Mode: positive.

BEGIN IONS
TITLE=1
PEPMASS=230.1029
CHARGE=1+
87.044 10 C4H7O2+ (*CCCC(=O)O)
115.039 7 C5H7O3+ (*C(=O)CCCC(=O)O)
116.071 13 C5H10NO2+ (*N1CCCC1C(=O)O)
184.097 56 C9H14NO3+ loss of CH2O2
212.092 100 C10H14NO4+ loss of H2O
230.102 8 precursor
END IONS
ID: Likely 1-(4-carboxybutanoyl)pyrrolidine-2-carboxylic acid, O=C(O)CCCC(=O)N1CCCC1C(=O)O (C10H15NO5, [M+H]+). (p = 0.72). tR 2.0 min.
Ranked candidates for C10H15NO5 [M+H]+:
  1-(4-carboxybutanoyl)pyrrolidine-2-carboxylic acid, O=C(O)CCCC(=O)N1CCCC1C(=O)O 0.72
  1-[(3R)-3-carboxybutanoyl]pyrrolidine-2-carboxylic acid, CC(CC(=O)N1CCCC1C(=O)O)C(=O)O 0.03
  none of these 0.25

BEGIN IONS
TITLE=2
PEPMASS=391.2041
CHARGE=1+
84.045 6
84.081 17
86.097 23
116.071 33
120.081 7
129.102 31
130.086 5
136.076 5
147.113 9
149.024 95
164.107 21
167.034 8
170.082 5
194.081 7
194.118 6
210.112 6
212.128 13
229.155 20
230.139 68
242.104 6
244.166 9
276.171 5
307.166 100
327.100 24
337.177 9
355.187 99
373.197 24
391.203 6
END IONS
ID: Fragments with one fitting formula: 170.082 C8H12NO3+, 147.113 C6H15N2O2+, 120.081 C8H10N+, 116.071 C5H10NO2+, 86.097 C5H12N+, 84.081 C5H10N+, 84.045 C4H6NO+. tR 2.0 min.

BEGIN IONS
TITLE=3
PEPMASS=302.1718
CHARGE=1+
84.081 3
86.097 3
116.071 8 C5H10NO2+
118.086 7 C5H12NO2+
133.032 6
157.097 89 C7H13N2O2+
169.133 4 C9H17N2O+
185.092 57 C8H13N2O3+
215.139 100 C10H19N2O3+ loss of C3H5NO2
284.160 5 C13H22N3O4+ loss of H2O
302.171 35 precursor
END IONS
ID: Tentatively Ser-Pro-Val, CC(C)C(NC(=O)C1CCCN1C(=O)C(N)CO)C(=O)O or a related isomer (C13H23N3O5, [M+H]+). Likely class: Carboxylic acids and derivatives. (p = 0.70). tR 0.8 min.
Ranked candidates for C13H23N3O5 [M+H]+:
  Ser-Pro-Val, CC(C)C(NC(=O)C1CCCN1C(=O)C(N)CO)C(=O)O 0.70
  none of these 0.30

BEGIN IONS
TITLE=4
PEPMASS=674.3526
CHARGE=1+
86.097 4 C5H12N+
130.050 5 C5H8NO3+
143.118 3
147.077 24 C5H11N2O3+
227.103 7 C10H15N2O4+
233.129 14 C13H17N2O2+
244.129 100 C10H18N3O4+
261.124 6 C14H17N2O3+
504.246 15 C24H34N5O7+
END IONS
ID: Tentatively CC(N)C(=O)NC(C(=O)N1CCCC1C(=O)NC(Cc1ccc(O)cc1)C(=O)N1CCCC1C(=O)NC(CCC(N)=O)C(=O)O)C(C)C or a related isomer (C32H47N7O9, [M+H]+). (p = 0.52). tR 2.1 min.
Ranked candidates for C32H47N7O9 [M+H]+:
  CC(N)C(=O)NC(C(=O)N1CCCC1C(=O)NC(Cc1ccc(O)cc1)C(=O)N1CCCC1C(=O)NC(CCC(N)=O)C(=O)O)C(C)C 0.52
  none of these 0.48

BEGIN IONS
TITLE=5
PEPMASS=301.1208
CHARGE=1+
122.068 3
133.032 4
134.060 19 C8H8NO+
150.059 15 C5H12NO2S+
152.071 100 C8H10NO2+
283.136 9
301.123 8 precursor
END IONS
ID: Tentatively CSCCC(NCc1c(CO)cnc(C)c1O)C(=O)O (C13H20N2O4S, [M+H]+). (p = 0.70). tR 0.7 min.
Ranked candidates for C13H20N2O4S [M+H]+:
  CSCCC(NCc1c(CO)cnc(C)c1O)C(=O)O 0.70
  none of these 0.30

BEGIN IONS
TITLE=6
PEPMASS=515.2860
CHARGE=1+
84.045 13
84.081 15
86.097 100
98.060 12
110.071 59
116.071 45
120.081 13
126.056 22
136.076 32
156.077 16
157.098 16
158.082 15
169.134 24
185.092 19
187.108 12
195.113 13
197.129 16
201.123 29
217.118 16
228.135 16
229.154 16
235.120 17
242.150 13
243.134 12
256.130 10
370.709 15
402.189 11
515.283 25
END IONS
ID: Fragments with one fitting formula: 158.082 C7H12NO3+, 136.076 C8H10NO+, 126.056 C6H8NO2+, 120.081 C8H10N+, 116.071 C5H10NO2+, 98.060 C5H8NO+, 86.097 C5H12N+, 84.081 C5H10N+, 84.045 C4H6NO+. tR 2.1 min.

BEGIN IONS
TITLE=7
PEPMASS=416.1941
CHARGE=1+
83.061 5 C4H7N2+
86.097 3
110.071 100 C5H8N3+
166.062 3
235.119 84 C11H15N4O2+
274.130 7 C13H16N5O2+
279.134 65 C14H19N2O4+
352.178 6 C19H22N5O2+ loss of CH2O2 + H2O
362.164 3
380.172 74 C20H22N5O3+ loss of 2 H2O
398.183 47 C20H24N5O4+ loss of H2O
416.194 19 precursor
END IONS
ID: Likely NC(Cc1cnc[nH]1)C(=O)N1CCCC1C(=O)NC(Cc1ccc(O)cc1)C(=O)O or a close isomer (C20H25N5O5, [M+H]+). (p = 0.76). tR 0.8 min.
Ranked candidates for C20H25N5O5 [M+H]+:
  NC(Cc1cnc[nH]1)C(=O)N1CCCC1C(=O)NC(Cc1ccc(O)cc1)C(=O)O 0.76
  O=C(O)C(Cc1ccc(O)cc1)NC(=O)C(Cc1cnc[nH]1)NC(=O)C1CCCN1 0.04
  none of these 0.20

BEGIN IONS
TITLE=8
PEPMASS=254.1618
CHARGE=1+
98.060 2
125.071 2 C6H9N2O+
126.022 5
136.076 2
145.065 2
154.086 2
163.076 16
166.134 4 C9H16N3+ loss of C2H4N2O2
167.118 10 C9H15N2O+ loss of C2H5N3O
190.087 4
194.129 36 C10H16N3O+ loss of CH4N2O
195.113 51 C10H15N2O2+ loss of CH5N3
208.063 4
208.096 5
218.049 2
220.107 4
236.059 6
237.135 7 C11H17N4O2+ loss of NH3
254.162 100 precursor
END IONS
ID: Tentatively Verpacamide A, NC(N)=NCCCC1NC(=O)C2CCCN2C1=O or a related isomer (C11H19N5O2, [M+H]+). Likely class: Carboxylic acids and derivatives. (p = 0.56). tR 0.7 min.
Ranked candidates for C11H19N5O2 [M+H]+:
  Verpacamide A, NC(N)=NCCCC1NC(=O)C2CCCN2C1=O 0.56
  none of these 0.44

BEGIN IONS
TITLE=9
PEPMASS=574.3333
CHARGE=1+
84.044 2 C4H6NO+
86.097 5 C5H12N+
87.056 7 C3H7N2O+
101.071 5 C4H9N2O+
112.087 3 C5H10N3+
113.071 2 C5H9N2O+
114.066 2 C4H8N3O+
116.071 2 C5H10NO2+
136.061 2
137.046 2 C5H5N4O+
143.118 4 C7H15N2O+
158.093 13 C6H12N3O2+
159.075 2
171.113 2 C8H15N2O2+
174.038 2
175.119 12 C6H15N4O2+
186.088 4 C7H12N3O3+
187.144 23 C9H19N2O2+
215.140 8 C10H19N2O3+
229.130 2 C9H17N4O3+
246.157 3 C9H20N5O3+
306.084 2
326.148 3
329.182 2 C14H25N4O5+
343.174 5
530.309 3
557.302 2 C23H41N8O8+ loss of NH3
574.332 100 precursor
END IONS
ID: C23H44N9O8+; most likely C23H43N9O8 as [M+H]+. No structure assigned. Likely class: Polypeptides. A better scan would help confirm this. (p = 0.86). tR 0.7 min.
Ranked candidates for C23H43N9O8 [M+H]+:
  CC(C)CC(NC(=O)C(N)C(C)O)C(=O)NC(CC(N)=O)C(=O)NC(C)C(=O)NC(CCCNC(=N)N)C(=O)O (in silico) 0.11
  none of these 0.89

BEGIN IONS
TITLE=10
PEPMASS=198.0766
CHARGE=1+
94.966 1
102.914 1
113.024 1 C5H5O3+ loss of C4H7NO
114.055 4 C5H8NO2+ (*N1CCCC1C(=O)O)
116.071 7 C5H10NO2+ (*N1CCCC1C(=O)O)
124.076 13 C7H10NO+ loss of C2H2O3
126.955 2
152.071 5 C8H10NO2+ loss of CH2O2
170.081 17 C8H12NO3+ loss of CO
174.986 3
180.066 1 C9H10NO3+ loss of H2O
198.076 100 precursor
END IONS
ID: Likely Succinyl-L-proline, O=C(O)CCC(=O)N1CCCC1C(=O)O (C9H13NO5, [M+H-H2O]+). (p = 0.81). tR 0.8 min.
Ranked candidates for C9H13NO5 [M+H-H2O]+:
  Succinyl-L-proline, O=C(O)CCC(=O)N1CCCC1C(=O)O 0.81
  none of these 0.19

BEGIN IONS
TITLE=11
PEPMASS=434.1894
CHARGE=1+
84.081 2 C5H10N+
112.039 3 C5H6NO2+
112.112 3 C7H14N+
127.087 8 C6H11N2O+
129.139 1 C7H17N2+
151.087 2 C8H11N2O+
153.103 1 C8H13N2O+
159.059 2 C6H11N2OS+
169.097 24 C8H13N2O2+
183.113 2 C9H15N2O2+
201.069 14
235.057 4
240.170 3 C12H22N3O2+
252.083 1 C8H18N3O2S2+
257.197 3 C12H25N4O2+
266.099 2 C9H20N3O2S2+
267.182 1 C13H23N4O2+
272.143 3 C12H22N3O2S+
289.168 1 C12H25N4O2S+
304.115 2 C12H22N3O2S2+
306.131 5 C12H24N3O2S2+
323.158 12 C12H27N4O2S2+
374.169 3 C15H28N5O2S2+ loss of C2H4O2
375.152 2 C15H27N4O3S2+ loss of C2H5NO
392.179 4 C15H30N5O3S2+ loss of C2H2O
416.178 7 C17H30N5O3S2+ loss of H2O
417.163 2 C17H29N4O4S2+ loss of NH3
434.189 100 precursor
END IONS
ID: C17H32N5O4S2+; most likely C17H31N5O4S2 as [M+H]+. No structure assigned. Likely class: Carboxylic acids and derivatives. (p = 0.86). tR 0.7 min.

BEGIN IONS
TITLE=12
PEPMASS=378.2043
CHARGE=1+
84.044 7 C4H6NO+
86.097 19 C5H12N+
100.076 8 C5H10NO+
104.053 15
110.071 10 C5H8N3+
114.055 5 C5H8NO2+
116.071 45 C5H10NO2+
120.081 16 C8H10N+
136.076 100 C8H10NO+
147.044 9 C9H7O2+
169.134 8 C9H17N2O+
183.113 6 C9H15N2O2+
188.074 10
215.139 37 C10H19N2O3+
217.135 7 C13H17N2O+
229.119 8 C10H17N2O4+
231.098 5 C9H15N2O5+
233.095 12 C17H13O+
233.129 55 C13H17N2O2+
246.113 18 C14H16NO3+
261.091 12
261.124 24 C14H17N2O3+
263.139 60 C14H19N2O3+
279.134 44 C14H19N2O4+ loss of C5H9NO
281.150 13 C14H21N2O4+ loss of C5H7NO
314.208 5
361.177 6 C19H25N2O5+ loss of NH3
378.203 27 precursor
END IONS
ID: Tentatively Val-Tyr-Pro, CC(C)C(N)C(=O)NC(Cc1ccc(O)cc1)C(=O)N1CCCC1C(=O)O or a related isomer (C19H27N3O5, [M+H]+). Likely class: Carboxylic acids and derivatives. A better scan would help confirm this. (p = 0.51). tR 2.1 min.
Ranked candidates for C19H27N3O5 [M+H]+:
  Val-Tyr-Pro, CC(C)C(N)C(=O)NC(Cc1ccc(O)cc1)C(=O)N1CCCC1C(=O)O 0.10
  NCCCCC(=O)NC(Cc1ccc(O)cc1)C(=O)N1CCCC1C(=O)O (in silico) 0.09
  Tyr-Val-Pro, CC(C)C(NC(=O)C(N)Cc1ccc(O)cc1)C(=O)N1CCCC1C(=O)O 0.05
  none of these 0.76

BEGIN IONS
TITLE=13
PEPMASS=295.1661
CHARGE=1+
86.097 17 C5H12N+
91.054 4
119.049 5 C8H7O+
120.081 5 C8H10N+
136.076 100 C8H10NO+
249.160 4
295.165 20 precursor
END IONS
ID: Likely Ile-Tyr, CCC(C)C(N)C(=O)NC(Cc1ccc(O)cc1)C(=O)O or a close isomer (C15H22N2O4, [M+H]+). Likely class: Carboxylic acids and derivatives. (p = 0.74). tR 2.1 min.
Ranked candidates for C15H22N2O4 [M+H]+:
  H-Leu-Tyr-OH, CC(C)CC(N)C(=O)NC(Cc1ccc(O)cc1)C(=O)O 0.30
  Ile-Tyr, CCC(C)C(N)C(=O)NC(Cc1ccc(O)cc1)C(=O)O 0.06
  H-Tyr-Leu-OH, CC(C)CC(NC(=O)C(N)Cc1ccc(O)cc1)C(=O)O 0.06
  none of these 0.58

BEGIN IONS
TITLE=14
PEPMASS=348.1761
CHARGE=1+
84.045 4
86.097 28 C5H12N+
101.071 14 C4H9N2O+
142.123 7 C8H16NO+
143.118 5 C7H15N2O+
187.144 100 C9H19N2O2+
215.140 21 C10H19N2O3+
END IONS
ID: Tentatively Ile-Thr-Asp, CCC(C)C(N)C(=O)NC(C(=O)NC(CC(=O)O)C(=O)O)C(C)O or a related isomer (C14H25N3O7, [M+H]+). Likely class: Polypeptides. (p = 0.51). tR 0.8 min.

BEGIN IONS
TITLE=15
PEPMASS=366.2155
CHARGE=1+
83.061 5 C4H7N2+
84.045 3
86.097 5 C5H12N+
93.045 3
101.071 9 C4H9N2O+
110.071 100 C5H8N3+
123.055 24 C6H7N2O+
140.082 3
148.133 12 C7H18NO2+
155.034 4
156.077 4
166.061 5 C7H8N3O2+
183.149 4 C10H19N2O+
217.108 3
218.139 8 C10H20NO4+
229.155 79 C11H21N2O3+
235.119 55 C11H15N4O2+
251.114 22 C11H15N4O3+
251.150 6 C12H19N4O2+
253.130 5 C11H17N4O3+
262.129 5 C12H16N5O2+
302.198 7 C16H24N5O+ loss of CH2O2 + H2O
306.155 12 C14H20N5O3+ loss of C3H8O
312.184 4
320.171 27 C15H22N5O3+ loss of C2H6O
330.193 53 C17H24N5O2+ loss of 2 H2O
348.204 46 C17H26N5O3+ loss of H2O
366.215 17 precursor
END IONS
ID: C17H28N5O4+; most likely C17H27N5O4 as [M+H]+. No structure assigned. (p = 0.81). tR 0.7 min.

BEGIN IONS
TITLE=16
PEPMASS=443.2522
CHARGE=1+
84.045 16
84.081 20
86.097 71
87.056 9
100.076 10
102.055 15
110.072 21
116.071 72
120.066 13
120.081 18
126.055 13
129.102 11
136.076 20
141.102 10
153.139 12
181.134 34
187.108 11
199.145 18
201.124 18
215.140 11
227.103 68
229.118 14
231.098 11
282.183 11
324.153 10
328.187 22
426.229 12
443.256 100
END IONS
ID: Fragments with one fitting formula: 153.139 C9H17N2+, 136.076 C8H10NO+, 120.081 C8H10N+, 120.066 C4H10NO3+, 116.071 C5H10NO2+, 102.055 C4H8NO2+, 100.076 C5H10NO+, 87.056 C3H7N2O+, 86.097 C5H12N+, 84.081 C5H10N+, 84.045 C4H6NO+. Tentative formulas, best first: C25H35N2O5+ 0.30; C20H35N4O7+ 0.28. tR 2.0 min.

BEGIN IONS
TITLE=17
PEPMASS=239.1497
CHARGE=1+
89.060 100 C4H9O2+ (*CCOCCO)
133.086 56 C6H13O3+ (*CCOCCOCCO)
151.097 4 C6H15O4+ (*OCCOCCOCCO)
177.112 3
239.150 13 precursor
END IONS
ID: Likely pentaethylene glycol, OCCOCCOCCOCCOCCO (C10H22O6, [M+H]+). Likely class: Organooxygen compounds. (p = 0.90). tR 1.8 min.
Ranked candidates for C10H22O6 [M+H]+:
  pentaethylene glycol, OCCOCCOCCOCCOCCO 0.90
  none of these 0.10

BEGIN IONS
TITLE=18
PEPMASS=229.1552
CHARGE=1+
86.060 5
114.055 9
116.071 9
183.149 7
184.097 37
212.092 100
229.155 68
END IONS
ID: C11H21N2O3+; most likely C11H20N2O3 as [M+H]+. No structure assigned. tR 1.2 min.

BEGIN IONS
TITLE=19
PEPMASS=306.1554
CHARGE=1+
84.081 4 C5H10N+
86.097 4 C5H12N+
98.060 3 C5H8NO+
111.044 10 C6H7O2+
113.023 3 C5H5O3+
116.071 4 C5H10NO2+
118.086 3 C5H12NO2+
129.102 2
130.087 3 C6H12NO2+
139.003 10
143.082 5
155.034 10 C7H7O4+
157.013 7 C6H5O5+
157.050 7 C7H9O4+
159.113 3
161.092 12
173.129 13
183.029 27
185.045 8
185.081 6 C9H13O4+
189.088 12
201.075 6 C9H13O5+
201.123 3
205.118 7
229.071 69 C10H13O6+ loss of C3H11NO
244.130 3
260.150 3 C12H22NO5+ loss of CH2O2
306.155 100 precursor
END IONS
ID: Best ion formula, uncertain: C13H24NO7+. (p = 0.81). tR 0.8 min.

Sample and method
Source: Mus musculus
Instrument: Q Exactive
Material: feces
Dataset: IHCair BSH mouse fecal QE
